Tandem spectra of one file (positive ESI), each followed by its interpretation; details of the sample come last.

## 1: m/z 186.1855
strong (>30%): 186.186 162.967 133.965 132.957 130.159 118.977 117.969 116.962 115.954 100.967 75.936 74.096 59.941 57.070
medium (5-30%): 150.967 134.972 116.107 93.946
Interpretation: C11H24NO+; most likely C11H23NO as [M+H]+. No structure assigned. RT = 6.9 min

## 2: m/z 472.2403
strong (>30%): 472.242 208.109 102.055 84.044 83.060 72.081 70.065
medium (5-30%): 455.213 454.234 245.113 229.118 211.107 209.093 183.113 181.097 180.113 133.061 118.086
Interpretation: C20H34N5O8+; most likely C20H33N5O8 as [M+H]+. No structure assigned. (p = 0.87). RT = 1.5 min.
Candidates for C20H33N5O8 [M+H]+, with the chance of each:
  CC(C)C(NC(=O)C(CCC(=O)O)NC(=O)C1CCCN1C(=O)C(N)CCC(N)=O)C(=O)O (in silico) 8%
  CC(C)C(NC(=O)C(CCC(=O)O)NC(=O)C(CCC(N)=O)NC(=O)C1CCCN1)C(=O)O (in silico) 3%
  something else 89%
Annotated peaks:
  472.242 C20H34N5O8+ (precursor)
  455.213 C20H31N4O8+ loss of NH3
  245.113 C10H17N2O5+
  229.118 C10H17N2O4+
  211.107 C10H15N2O3+
  209.093 C10H13N2O3+
  208.109 C10H14N3O2+
  183.113 C9H15N2O2+
  181.097 C9H13N2O2+
  180.113 C9H14N3O+
  133.061 C4H9N2O3+
  118.086 C5H12NO2+
  102.055 C4H8NO2+
  84.044 C4H6NO+
  83.060 C4H7N2+
  72.081 C4H10N+
  70.065 C4H8N+

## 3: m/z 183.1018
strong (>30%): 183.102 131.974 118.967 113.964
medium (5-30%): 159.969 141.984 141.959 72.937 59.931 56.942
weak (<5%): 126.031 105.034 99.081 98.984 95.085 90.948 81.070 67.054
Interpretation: C10H15O3+; most likely C10H14O3 as [M+H]+. No structure assigned. Some main peaks are unassigned, so the spectrum may be mixed. RT = 5.6 min

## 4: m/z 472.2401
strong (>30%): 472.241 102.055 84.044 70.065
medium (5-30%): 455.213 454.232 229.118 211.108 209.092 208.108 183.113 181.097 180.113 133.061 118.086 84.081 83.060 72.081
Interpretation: C20H34N5O8+; most likely C20H33N5O8 as [M+H]+. No structure assigned. (p = 0.87). RT = 2.6 min.
Candidates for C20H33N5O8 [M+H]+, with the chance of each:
  CC(C)C(NC(=O)C(CCC(=O)O)NC(=O)C1CCCN1C(=O)C(N)CCC(N)=O)C(=O)O (in silico) 8%
  CC(C)C(NC(=O)C(CCC(=O)O)NC(=O)C(CCC(N)=O)NC(=O)C1CCCN1)C(=O)O (in silico) 3%
  something else 89%
Annotated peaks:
  472.241 C20H34N5O8+ (precursor)
  455.213 C20H31N4O8+ loss of NH3
  229.118 C10H17N2O4+
  211.108 C10H15N2O3+
  209.092 C10H13N2O3+
  208.108 C10H14N3O2+
  183.113 C9H15N2O2+
  181.097 C9H13N2O2+
  180.113 C9H14N3O+
  133.061 C4H9N2O3+
  118.086 C5H12NO2+
  102.055 C4H8NO2+
  84.081 C5H10N+
  84.044 C4H6NO+
  83.060 C4H7N2+
  72.081 C4H10N+
  70.065 C4H8N+

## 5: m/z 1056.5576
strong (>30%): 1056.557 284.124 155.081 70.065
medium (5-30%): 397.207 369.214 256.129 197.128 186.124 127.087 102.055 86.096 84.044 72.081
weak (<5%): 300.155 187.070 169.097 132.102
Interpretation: Best ion formula, uncertain: C46H78N11O17+. (p = 0.60). RT = 4.5 min.
Annotated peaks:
  1056.557 C46H78N11O17+ (precursor)
  284.124 C12H18N3O5+
  256.129 C11H18N3O4+
  197.128 C10H17N2O2+
  187.070 C7H11N2O4+
  186.124 C8H16N3O2+
  155.081 C7H11N2O2+
  132.102 C6H14NO2+
  127.087 C6H11N2O+
  102.055 C4H8NO2+
  86.096 C5H12N+
  84.044 C4H6NO+
  72.081 C4H10N+
  70.065 C4H8N+

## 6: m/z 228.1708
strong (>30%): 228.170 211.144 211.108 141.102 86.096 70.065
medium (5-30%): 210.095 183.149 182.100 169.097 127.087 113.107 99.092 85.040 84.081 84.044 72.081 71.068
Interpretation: Composition C11H22N3O2+; not identified further. (p = 0.94). RT = 1.3 min.
Annotated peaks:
  228.170 C11H22N3O2+ (precursor)
  211.144 C11H19N2O2+ loss of NH3
  183.149 C10H19N2O+ loss of CH3NO
  169.097 C8H13N2O2+ loss of C3H9N
  141.102 C7H13N2O+ loss of C4H9NO
  127.087 C6H11N2O+ loss of C5H11NO
  113.107 C6H13N2+ loss of C5H9NO2
  99.092 C5H11N2+ loss of C6H11NO2
  86.096 C5H12N+ loss of C6H10N2O2
  85.040 C3H5N2O+ loss of C8H17NO
  84.081 C5H10N+ loss of C6H12N2O2
  84.044 C4H6NO+ loss of C7H16N2O
  72.081 C4H10N+ loss of C7H12N2O2
  70.065 C4H8N+ loss of C7H14N2O2

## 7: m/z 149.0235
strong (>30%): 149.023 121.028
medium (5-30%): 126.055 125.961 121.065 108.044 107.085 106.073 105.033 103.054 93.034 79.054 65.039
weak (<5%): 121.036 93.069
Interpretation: Composition C8H5O3+; not identified further. RT = 5.6 min

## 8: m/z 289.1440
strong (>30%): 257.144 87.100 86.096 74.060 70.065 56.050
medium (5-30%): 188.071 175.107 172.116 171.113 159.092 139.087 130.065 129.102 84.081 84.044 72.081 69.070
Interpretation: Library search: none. Formula: undetermined. Fragments with one fitting formula: 171.113 C8H15N2O2+, 159.092 C10H11N2+, 139.087 C7H11N2O+, 130.065 C9H8N+, 129.102 C6H13N2O+, 86.096 C5H12N+, 84.081 C5H10N+, 84.044 C4H6NO+, 74.060 C3H8NO+, 72.081 C4H10N+, 70.065 C4H8N+, 69.070 C5H9+, 56.050 C3H6N+. Possible markers: 130.065 (indole methylene), 86.096 (leucine or isoleucine immonium), 84.081 (lysine or pipecolate immonium). RT = 3.4 min

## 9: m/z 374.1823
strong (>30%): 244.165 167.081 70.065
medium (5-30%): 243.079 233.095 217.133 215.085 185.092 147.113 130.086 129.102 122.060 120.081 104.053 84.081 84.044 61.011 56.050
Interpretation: Best ion formula, uncertain: C18H24N5O4+. (p = 0.64). RT = 3.8 min.
Annotated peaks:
  217.133 C13H17N2O+ loss of C5H7N3O3
  185.092 C8H13N2O3+ loss of C10H11N3O
  167.081 C8H11N2O2+
  147.113 C6H15N2O2+
  130.086 C6H12NO2+
  129.102 C6H13N2O+
  122.060 C7H8NO+
  120.081 C8H10N+
  84.081 C5H10N+
  84.044 C4H6NO+
  70.065 C4H8N+
  56.050 C3H6N+

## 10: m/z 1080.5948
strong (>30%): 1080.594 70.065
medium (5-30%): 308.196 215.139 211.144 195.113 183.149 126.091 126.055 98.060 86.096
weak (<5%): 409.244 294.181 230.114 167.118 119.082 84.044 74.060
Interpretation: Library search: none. Formula: undetermined. Fragments with one fitting formula: 126.091 C7H12NO+, 126.055 C6H8NO2+, 98.060 C5H8NO+, 86.096 C5H12N+, 70.065 C4H8N+. Possible markers: 86.096 (leucine or isoleucine immonium), 70.065 (proline immonium). RT = 4.5 min

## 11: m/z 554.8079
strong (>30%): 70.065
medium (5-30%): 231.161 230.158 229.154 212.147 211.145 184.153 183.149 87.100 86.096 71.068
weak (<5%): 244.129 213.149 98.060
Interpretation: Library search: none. Formula: undetermined. Fragments with one fitting formula: 86.096 C5H12N+, 70.065 C4H8N+. Possible markers: 86.096 (leucine or isoleucine immonium), 70.065 (proline immonium). RT = 4.9 min

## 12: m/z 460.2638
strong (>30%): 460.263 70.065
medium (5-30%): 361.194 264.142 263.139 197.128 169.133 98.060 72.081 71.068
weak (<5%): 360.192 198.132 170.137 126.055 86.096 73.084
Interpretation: C24H35N4O5+; most likely C24H34N4O5 as [M+H]+. No structure assigned. Class: Polypeptides. What was isolated is the M+1 isotope of that ion. (p = 0.93). RT = 4.2 min

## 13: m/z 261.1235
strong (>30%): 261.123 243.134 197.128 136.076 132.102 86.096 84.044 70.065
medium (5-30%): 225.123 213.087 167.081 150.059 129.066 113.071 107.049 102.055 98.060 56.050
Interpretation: Likely cyclo(tyrosyl-prolyl), O=C1NC(Cc2ccc(O)cc2)C(=O)N2CCCC12 or a close isomer (C14H16N2O3, [M+H]+). Class: Carboxylic acids and derivatives. (p = 0.87). RT = 1.9 min.
Candidates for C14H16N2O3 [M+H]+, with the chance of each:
  cyclo(tyrosyl-prolyl), O=C1NC(Cc2ccc(O)cc2)C(=O)N2CCCC12 87%
  O=C1NC2CCCN(C2=O)C1Cc1ccc(O)cc1 5%
  something else 8%
Annotated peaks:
  261.123 C14H17N2O3+ (precursor)
  167.081 C8H11N2O2+ loss of C6H6O
  136.076 C8H10NO+ loss of C6H7NO2
  129.066 C5H9N2O2+ loss of C9H8O
  113.071 C5H9N2O+ loss of C9H8O2
  107.049 C7H7O+ loss of C7H10N2O2
  102.055 C4H8NO2+ loss of C10H9NO
  98.060 C5H8NO+ loss of C9H9NO2
  86.096 C5H12N+ loss of C9H5NO3
  84.044 C4H6NO+ loss of C10H11NO2
  70.065 C4H8N+ loss of C10H9NO3
  56.050 C3H6N+

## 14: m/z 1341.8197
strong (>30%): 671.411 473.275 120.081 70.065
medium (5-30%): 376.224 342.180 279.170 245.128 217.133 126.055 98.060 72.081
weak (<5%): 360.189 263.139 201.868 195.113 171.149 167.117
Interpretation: C70H109N12O14+; most likely C35H54N6O7 as [2M+H]+. No structure assigned. Another ion of the same compound would help confirm this. (p = 0.78). RT = 4.9 min.
Annotated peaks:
  360.189 C15H22N9O2+
  342.180 C19H24N3O3+
  279.170 C15H23N2O3+
  245.128 C14H17N2O2+
  217.133 C13H17N2O+
  195.113 C10H15N2O2+
  171.149 C9H19N2O+
  126.055 C6H8NO2+
  120.081 C8H10N+
  98.060 C5H8NO+
  72.081 C4H10N+
  70.065 C4H8N+

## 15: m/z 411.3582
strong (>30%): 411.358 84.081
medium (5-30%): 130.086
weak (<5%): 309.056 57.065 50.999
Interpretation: Tentatively the lipid FA 18:1 amide of lysine (C24H46N2O3, [M+H]+). (p = 0.51). RT = 7.4 min.
Annotated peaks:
  411.358 C24H47N2O3+ (precursor)
  130.086 C6H12NO2+
  84.081 C5H10N+

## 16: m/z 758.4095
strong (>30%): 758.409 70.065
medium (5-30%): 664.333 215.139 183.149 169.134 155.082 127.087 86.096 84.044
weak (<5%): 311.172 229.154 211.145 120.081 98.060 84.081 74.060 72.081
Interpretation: C37H56N7O10+; most likely C37H55N7O10 as [M+H]+. No structure assigned. Class: Polypeptides. (p = 0.76). RT = 4.8 min.
Annotated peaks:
  758.409 C37H56N7O10+ (precursor)
  664.333 C35H46N5O8+ loss of C2H10N2O2
  229.154 C11H21N2O3+
  215.139 C10H19N2O3+
  211.145 C11H19N2O2+
  183.149 C10H19N2O+
  169.134 C9H17N2O+
  155.082 C7H11N2O2+
  127.087 C6H11N2O+
  86.096 C5H12N+
  84.044 C4H6NO+
  70.065 C4H8N+

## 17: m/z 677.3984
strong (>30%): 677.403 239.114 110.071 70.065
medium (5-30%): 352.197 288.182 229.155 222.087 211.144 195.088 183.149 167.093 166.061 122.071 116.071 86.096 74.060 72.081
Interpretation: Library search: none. Formula: undetermined. Fragments with one fitting formula: 167.093 C7H11N4O+, 122.071 C6H8N3+, 116.071 C5H10NO2+, 110.071 C5H8N3+, 86.096 C5H12N+, 74.060 C3H8NO+, 72.081 C4H10N+, 70.065 C4H8N+. Possible markers: 110.071 (histidine immonium), 86.096 (leucine or isoleucine immonium), 70.065 (proline immonium). RT = 4.2 min

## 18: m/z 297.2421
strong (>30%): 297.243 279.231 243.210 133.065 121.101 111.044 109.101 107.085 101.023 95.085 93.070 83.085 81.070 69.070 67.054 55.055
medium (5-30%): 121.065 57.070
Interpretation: Composition C18H33O3+; not identified further. A better scan would help confirm this. (p = 0.92). RT = 6.6 min.
Annotated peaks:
  297.243 C18H33O3+ (precursor)
  279.231 C18H31O2+ loss of H2O
  243.210 C18H27+ loss of 3 H2O
  133.065 C9H9O+ loss of C9H24O2
  121.101 C9H13+ loss of C9H20O3
  121.065 C8H9O+ loss of C10H24O2
  111.044 C6H7O2+ loss of C12H26O
  109.101 C8H13+ loss of C10H20O3
  107.085 C8H11+ loss of C10H22O3
  101.023 C4H5O3+ loss of C14H28
  95.085 C7H11+
  93.070 C7H9+
  83.085 C6H11+
  81.070 C6H9+
  69.070 C5H9+
  67.054 C5H7+
  57.070 C4H9+
  55.055 C4H7+

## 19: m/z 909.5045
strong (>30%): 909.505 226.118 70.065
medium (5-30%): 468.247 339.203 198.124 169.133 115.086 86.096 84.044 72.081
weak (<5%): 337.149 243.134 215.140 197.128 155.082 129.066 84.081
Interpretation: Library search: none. Formula: undetermined. Fragments with one fitting formula: 115.086 C5H11N2O+, 86.096 C5H12N+, 84.044 C4H6NO+, 72.081 C4H10N+, 70.065 C4H8N+. Possible markers: 70.065 (proline immonium). RT = 4.3 min

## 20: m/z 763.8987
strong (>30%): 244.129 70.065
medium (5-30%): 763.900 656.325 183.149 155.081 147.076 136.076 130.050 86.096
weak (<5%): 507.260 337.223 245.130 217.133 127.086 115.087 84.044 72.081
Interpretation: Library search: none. Formula: undetermined. Fragments with one fitting formula: 155.081 C7H11N2O2+, 147.076 C5H11N2O3+, 136.076 C8H10NO+, 130.050 C5H8NO3+, 86.096 C5H12N+, 70.065 C4H8N+. Possible markers: 70.065 (proline immonium). RT = 4.7 min

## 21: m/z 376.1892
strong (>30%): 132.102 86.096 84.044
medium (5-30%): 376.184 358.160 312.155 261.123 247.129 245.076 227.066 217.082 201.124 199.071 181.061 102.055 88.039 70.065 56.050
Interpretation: Best ion formula, uncertain: C16H30N3O5S+. A better scan would help confirm this. (p = 0.70). RT = 3.1 min.
Candidates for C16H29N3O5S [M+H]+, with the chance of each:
  CCC(C)C(NC(=O)C1CCCN1C(=O)C(N)CCS(C)=O)C(=O)O (in silico) 8%
  CC(C)CC(NC(=O)C1CCCN1C(=O)C(N)CCS(C)=O)C(=O)O (in silico) 4%
  something else 88%
Annotated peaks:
  312.155 C14H22N3O5+ loss of C2H8S
  261.123 C14H17N2O3+ loss of C2H13NO2S
  247.129 C10H19N2O5+ loss of C6H11NS
  227.066 C9H11N2O5+ loss of C7H19NS
  217.082 C8H13N2O5+ loss of C8H17NS
  201.124 C9H17N2O3+ loss of C7H13NO2S
  199.071 C8H11N2O4+ loss of C8H19NOS
  181.061 C8H9N2O3+ loss of C8H21NO2S
  132.102 C6H14NO2+
  102.055 C4H8NO2+
  88.039 C3H6NO2+
  86.096 C5H12N+
  84.044 C4H6NO+
  70.065 C4H8N+
  56.050 C3H6N+

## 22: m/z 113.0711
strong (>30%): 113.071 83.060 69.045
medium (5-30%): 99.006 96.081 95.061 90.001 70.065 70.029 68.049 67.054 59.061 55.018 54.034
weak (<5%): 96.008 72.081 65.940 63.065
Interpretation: C5H9N2O+; most likely C5H8N2O as [M+H]+. No structure assigned. (p = 0.85). RT = 8.1 min.
Annotated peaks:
  113.071 C5H9N2O+ (precursor)
  95.061 C5H7N2+ loss of H2O
  83.060 C4H7N2+ loss of CH2O
  70.065 C4H8N+ loss of HNCO
  70.029 C3H4NO+ loss of C2H5N
  69.045 C3H5N2+ loss of C2H4O
  68.049 C4H6N+ loss of CH3NO
  59.061 C2H7N2+ loss of C3H2O
  55.018 C3H3O+ loss of C2H6N2
  54.034 C3H4N+ loss of C2H5NO

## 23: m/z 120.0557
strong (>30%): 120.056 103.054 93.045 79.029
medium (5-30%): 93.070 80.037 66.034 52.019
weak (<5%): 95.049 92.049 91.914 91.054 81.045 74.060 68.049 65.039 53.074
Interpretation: Composition C6H6N3+; not identified further. (p = 1.00). RT = 9.4 min.
Annotated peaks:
  120.056 C6H6N3+ (precursor)
  93.045 C5H5N2+ loss of HCN
  81.045 C4H5N2+ loss of C2HN
  80.037 C4H4N2+•
  79.029 C4H3N2+ loss of C2H3N
  66.034 C4H4N+ loss of C2H2N2
  65.039 C5H5+ loss of CHN3
  52.019 C3H2N+ loss of C3H4N2

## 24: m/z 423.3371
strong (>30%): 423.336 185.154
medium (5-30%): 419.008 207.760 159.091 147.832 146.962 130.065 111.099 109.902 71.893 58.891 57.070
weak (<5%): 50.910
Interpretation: Composition C28H43N2O+; not identified further. A better scan would help confirm this. RT = 8.5 min

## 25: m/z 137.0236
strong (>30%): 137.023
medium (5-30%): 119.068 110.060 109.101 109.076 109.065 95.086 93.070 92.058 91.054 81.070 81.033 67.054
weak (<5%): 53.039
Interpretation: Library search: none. Formula: undetermined. Fragments with one fitting formula: 81.033 C5H5O+. RT = 5.3 min

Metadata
Source: Pseudomonas aeruginosa
Acquired on: Q Exactive
Preparation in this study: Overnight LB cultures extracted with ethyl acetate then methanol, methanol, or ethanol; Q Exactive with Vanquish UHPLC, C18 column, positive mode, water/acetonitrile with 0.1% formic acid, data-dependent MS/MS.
Run details: material: culture; extract: ethanol; strain: isolate VVP10; medium: Lysogeny Broth (LB); health: cystic fibrosis clinical isolate
Dataset: P aeruginosa specialized metabolome
Keywords: cystic fibrosis, pseudomonas
MassIVE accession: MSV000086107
